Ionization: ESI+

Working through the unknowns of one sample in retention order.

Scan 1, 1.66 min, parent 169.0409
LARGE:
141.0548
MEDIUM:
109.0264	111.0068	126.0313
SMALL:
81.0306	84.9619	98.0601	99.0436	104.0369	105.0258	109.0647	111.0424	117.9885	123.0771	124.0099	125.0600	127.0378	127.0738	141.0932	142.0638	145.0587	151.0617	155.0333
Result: By mass alone: 109.0647 C7H9O+.

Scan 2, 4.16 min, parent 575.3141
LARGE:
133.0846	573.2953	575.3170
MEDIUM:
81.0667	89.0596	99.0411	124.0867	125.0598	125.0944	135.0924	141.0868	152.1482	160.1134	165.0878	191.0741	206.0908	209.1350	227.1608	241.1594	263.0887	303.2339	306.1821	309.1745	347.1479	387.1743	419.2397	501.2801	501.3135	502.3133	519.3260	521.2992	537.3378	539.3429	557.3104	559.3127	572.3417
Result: Precursor loses C2H2O3 to 501.3135. By mass alone: 125.0598 C7H9O2+, 124.0867 C6H10N3+, 89.0596 C4H9O2+.

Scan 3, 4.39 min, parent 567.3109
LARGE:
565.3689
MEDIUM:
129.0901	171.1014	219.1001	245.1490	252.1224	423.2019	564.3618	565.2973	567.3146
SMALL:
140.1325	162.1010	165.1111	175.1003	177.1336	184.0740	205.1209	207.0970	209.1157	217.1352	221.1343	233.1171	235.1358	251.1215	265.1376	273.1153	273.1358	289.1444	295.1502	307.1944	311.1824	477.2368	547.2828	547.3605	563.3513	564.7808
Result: By mass alone: 171.1014 C9H15O3+.

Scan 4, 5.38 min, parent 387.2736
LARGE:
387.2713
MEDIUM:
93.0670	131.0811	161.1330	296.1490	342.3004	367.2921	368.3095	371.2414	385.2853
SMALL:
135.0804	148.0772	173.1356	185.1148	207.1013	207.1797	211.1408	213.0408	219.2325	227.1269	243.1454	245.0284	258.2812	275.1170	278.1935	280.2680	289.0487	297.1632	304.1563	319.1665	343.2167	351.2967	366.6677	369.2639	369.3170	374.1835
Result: Precursor loses HCl to 351.2967. By mass alone: 161.1330 C12H17+, 135.0804 C9H11O+, 131.0811 C5H11N2O2+.

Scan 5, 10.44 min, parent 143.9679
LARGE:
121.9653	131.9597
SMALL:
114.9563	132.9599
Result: Reads as inorganic or metal-containing ion.
